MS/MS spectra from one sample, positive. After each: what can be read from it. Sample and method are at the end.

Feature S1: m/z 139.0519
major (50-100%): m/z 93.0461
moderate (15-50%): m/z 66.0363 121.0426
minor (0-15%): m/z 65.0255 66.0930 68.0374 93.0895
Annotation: Precursor loses CH2O2 to 93.0461. Tentative formulas, best first: C4H12O3P+ 0.67. Top candidate: [M+H]+ of C4H11O3P. Eluted at 0.5 min.

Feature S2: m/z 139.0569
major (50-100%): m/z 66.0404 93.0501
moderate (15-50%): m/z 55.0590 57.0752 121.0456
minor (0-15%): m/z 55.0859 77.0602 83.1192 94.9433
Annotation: Precursor loses H2O to 121.0456, CH2O2 to 93.0501. Eluted at 0.5 min.

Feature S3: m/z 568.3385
major (50-100%): m/z 184.0723 [C5H15NO4P+]
moderate (15-50%): m/z 311.3034
minor (0-15%): m/z 70.0644 [C4H8N+] 115.8644 125.0031 216.7885 223.2281 247.9046 258.1187 311.3608 399.0292 411.2037 441.4425 561.0711
Annotation: Likely the lipid LPC 22:6 (C30H50NO7P, [M+H]+). This scan alone may not settle the call. Confidence 0.78. Eluted at 1.1 min.

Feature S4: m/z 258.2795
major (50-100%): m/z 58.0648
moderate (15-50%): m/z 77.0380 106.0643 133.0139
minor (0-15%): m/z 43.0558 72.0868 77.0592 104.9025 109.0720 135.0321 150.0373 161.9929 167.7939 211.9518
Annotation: Tentative composition C16H36NO+. Eluted at 1.3 min.

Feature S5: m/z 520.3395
major (50-100%): m/z 104.1055 184.0743 [C12H10NO+]
minor (0-15%): m/z 60.0821 71.0741 86.0969 [C5H12N+] 124.9936 166.0596 184.1990 258.1008 266.0357 337.2674 520.3401 [C26H51NO7P+ precursor]
Annotation: C26H51NO7P+; most likely C26H50NO7P as [M+H]+. No structure assigned. Class: Glycerophospholipids. This scan alone may not settle the call. Confidence 0.78. Eluted at 1.3 min.

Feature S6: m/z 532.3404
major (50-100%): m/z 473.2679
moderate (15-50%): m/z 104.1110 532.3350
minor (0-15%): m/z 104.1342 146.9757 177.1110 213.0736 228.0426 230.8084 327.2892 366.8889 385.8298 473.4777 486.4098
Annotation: Tentative composition C27H51NO7P+. Eluted at 1.9 min.

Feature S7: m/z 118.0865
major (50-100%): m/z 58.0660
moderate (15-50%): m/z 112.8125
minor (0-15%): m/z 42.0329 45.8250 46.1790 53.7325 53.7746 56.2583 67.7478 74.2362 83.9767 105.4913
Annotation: Tentative composition C5H12NO2+. Eluted at 2.0 min.

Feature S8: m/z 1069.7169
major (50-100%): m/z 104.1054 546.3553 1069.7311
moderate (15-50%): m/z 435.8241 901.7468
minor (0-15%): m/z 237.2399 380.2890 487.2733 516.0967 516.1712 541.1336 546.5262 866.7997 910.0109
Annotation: Tentative composition C52H108N2NaO14P2+. Another ion of the same compound would help confirm this. Much of the strong signal is not assigned to this ion. Eluted at 2.3 min.

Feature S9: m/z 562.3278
major (50-100%): m/z 104.1074 [C5H14NO+]
moderate (15-50%): m/z 125.0524
minor (0-15%): m/z 53.8969 78.9307 168.8481 363.8365 406.1639 439.7055 461.7888 475.9428 495.5526 506.5704 511.3645 544.5528
Annotation: Likely the lipid LPC 18:0 (C26H54NO7P, [M+K]+). Another ion of the same compound would help confirm this. Confidence 0.80. Eluted at 2.3 min.

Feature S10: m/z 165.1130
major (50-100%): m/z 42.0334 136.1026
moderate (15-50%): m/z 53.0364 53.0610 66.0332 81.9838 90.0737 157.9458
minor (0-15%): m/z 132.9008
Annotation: Unassigned. Eluted at 2.3 min.

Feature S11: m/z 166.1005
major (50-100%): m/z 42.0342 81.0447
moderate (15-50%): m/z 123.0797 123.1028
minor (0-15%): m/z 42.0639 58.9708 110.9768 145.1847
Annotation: Unassigned. Eluted at 2.4 min.

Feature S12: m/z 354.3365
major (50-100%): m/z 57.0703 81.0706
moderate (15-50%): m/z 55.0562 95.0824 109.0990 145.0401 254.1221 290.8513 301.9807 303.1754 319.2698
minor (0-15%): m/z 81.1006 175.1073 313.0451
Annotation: Tentative composition C22H44NO2+. Much of the strong signal is not assigned to this ion. Eluted at 2.6 min.

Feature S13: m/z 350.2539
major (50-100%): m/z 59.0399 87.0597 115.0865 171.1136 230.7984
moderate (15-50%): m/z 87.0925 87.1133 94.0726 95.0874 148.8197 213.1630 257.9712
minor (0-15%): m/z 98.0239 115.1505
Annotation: No annotation. Eluted at 2.7 min.

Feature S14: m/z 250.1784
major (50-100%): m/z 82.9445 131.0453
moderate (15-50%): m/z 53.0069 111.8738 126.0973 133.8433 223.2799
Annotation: Tentative composition C13H25NNaO2+. Another ion of the same compound would help confirm this. Much of the strong signal is not assigned to this ion. Eluted at 2.9 min.

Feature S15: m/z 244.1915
major (50-100%): m/z 55.0537 [C4H7+]
moderate (15-50%): m/z 80.0445 145.0730 195.0699
minor (0-15%): m/z 40.9107 43.0550 [C3H7+] 43.0681 55.0140 83.0563 121.0025 125.0949 [C8H13O+] 145.1295 199.1828 201.1547
Annotation: Tentative composition C13H26NO3+. Confidence 0.61. Eluted at 3.0 min.

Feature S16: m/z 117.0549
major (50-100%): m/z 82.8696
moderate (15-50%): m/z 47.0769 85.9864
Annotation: C5H9O3+; most likely C5H8O3 as [M+H]+. No structure assigned. Much of the strong signal is not assigned to this ion. Eluted at 3.2 min.

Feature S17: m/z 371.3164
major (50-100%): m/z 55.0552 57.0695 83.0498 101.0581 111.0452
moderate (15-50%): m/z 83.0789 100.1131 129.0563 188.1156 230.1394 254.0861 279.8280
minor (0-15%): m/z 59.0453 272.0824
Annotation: The ion is C22H43O4+. Eluted at 3.5 min.

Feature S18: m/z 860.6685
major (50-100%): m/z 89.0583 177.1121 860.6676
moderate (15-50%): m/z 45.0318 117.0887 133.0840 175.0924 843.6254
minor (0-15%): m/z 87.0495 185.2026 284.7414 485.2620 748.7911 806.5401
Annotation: Tentative composition C44H94NO14+. Eluted at 3.6 min.

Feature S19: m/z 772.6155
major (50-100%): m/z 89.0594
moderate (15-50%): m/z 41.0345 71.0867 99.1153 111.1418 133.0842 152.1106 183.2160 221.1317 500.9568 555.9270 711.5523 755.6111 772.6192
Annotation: Tentative composition C40H86NO12+. Much of the strong signal is not assigned to this ion. Eluted at 3.6 min.

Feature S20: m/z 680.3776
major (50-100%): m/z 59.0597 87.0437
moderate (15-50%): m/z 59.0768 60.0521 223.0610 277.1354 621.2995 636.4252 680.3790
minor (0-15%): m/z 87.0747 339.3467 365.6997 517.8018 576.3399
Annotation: Unassigned. Eluted at 3.7 min.

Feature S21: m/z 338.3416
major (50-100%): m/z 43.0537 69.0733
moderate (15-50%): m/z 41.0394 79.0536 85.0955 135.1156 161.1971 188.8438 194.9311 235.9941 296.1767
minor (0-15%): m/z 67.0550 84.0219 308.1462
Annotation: The ion is C22H44NO+. This scan alone may not settle the call. Much of the strong signal is not assigned to this ion. Eluted at 3.8 min.

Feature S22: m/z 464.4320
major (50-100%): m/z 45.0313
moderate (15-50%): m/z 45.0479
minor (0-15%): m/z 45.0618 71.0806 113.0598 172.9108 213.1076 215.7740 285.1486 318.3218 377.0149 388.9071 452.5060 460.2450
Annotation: Unassigned. Eluted at 3.8 min.

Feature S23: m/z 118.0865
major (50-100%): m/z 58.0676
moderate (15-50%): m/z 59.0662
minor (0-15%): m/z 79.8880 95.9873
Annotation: The ion is C5H12NO2+. Much of the strong signal is not assigned to this ion. Eluted at 4.1 min.

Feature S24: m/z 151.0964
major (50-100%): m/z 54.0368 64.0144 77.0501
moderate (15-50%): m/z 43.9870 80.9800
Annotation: Tentative composition C6H15O4+. Much of the strong signal is not assigned to this ion. Eluted at 4.2 min.

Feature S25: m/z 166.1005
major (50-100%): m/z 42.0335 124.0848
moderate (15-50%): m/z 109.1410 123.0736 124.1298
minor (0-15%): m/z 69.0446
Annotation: Unknown. Eluted at 4.5 min.

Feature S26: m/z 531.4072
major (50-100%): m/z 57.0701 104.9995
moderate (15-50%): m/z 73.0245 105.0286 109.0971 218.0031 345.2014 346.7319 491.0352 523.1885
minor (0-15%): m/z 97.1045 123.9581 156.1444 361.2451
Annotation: Tentative composition C30H59O5S+. Much of the strong signal is not assigned to this ion. Eluted at 4.5 min.

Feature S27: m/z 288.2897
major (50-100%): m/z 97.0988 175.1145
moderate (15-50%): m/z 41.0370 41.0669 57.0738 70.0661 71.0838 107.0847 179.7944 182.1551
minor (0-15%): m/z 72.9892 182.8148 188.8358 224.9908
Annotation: Tentative composition C17H38NO2+. Much of the strong signal is not assigned to this ion. Eluted at 4.6 min.

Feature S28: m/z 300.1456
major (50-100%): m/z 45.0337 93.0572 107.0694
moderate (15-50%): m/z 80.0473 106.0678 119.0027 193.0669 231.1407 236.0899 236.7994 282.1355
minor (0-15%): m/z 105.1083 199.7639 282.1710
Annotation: Tentative formulas, best first: C14H22NO6+ 0.51. Top candidate: [M+H]+ of C14H21NO6. If C14H22NO6+: assigned ions: 107.0694 C4H11O3+, 45.0337 C2H5O+. Eluted at 4.7 min.

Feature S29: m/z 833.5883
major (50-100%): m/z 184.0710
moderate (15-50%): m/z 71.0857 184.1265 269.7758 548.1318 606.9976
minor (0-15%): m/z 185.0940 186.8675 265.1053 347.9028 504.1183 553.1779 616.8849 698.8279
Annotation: Tentative composition C48H83NO8P+. The selected precursor is its M+1 isotope peak. Eluted at 4.7 min.

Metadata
Organism: Rattus norvegicus
Study design: Rats were fed diets differing in starch type (control amylopectin starch, high-amylose resistant starch, whole grain waxy flour, whole grain high-amylose flour). Plasma metabolites, especially indoles and bile salts that gut microbiota may modify, were profiled by mass spectrometry.
Treatment: whole grain waxy flour control
Method: lipidomics CSH MS/MS positive
Group: pooled sample per diet group
Material: plasma
Title: Metabolomics Workbench ST000343 - GNPS - Modification of metabolites by gut microbiota in response to diet
Repository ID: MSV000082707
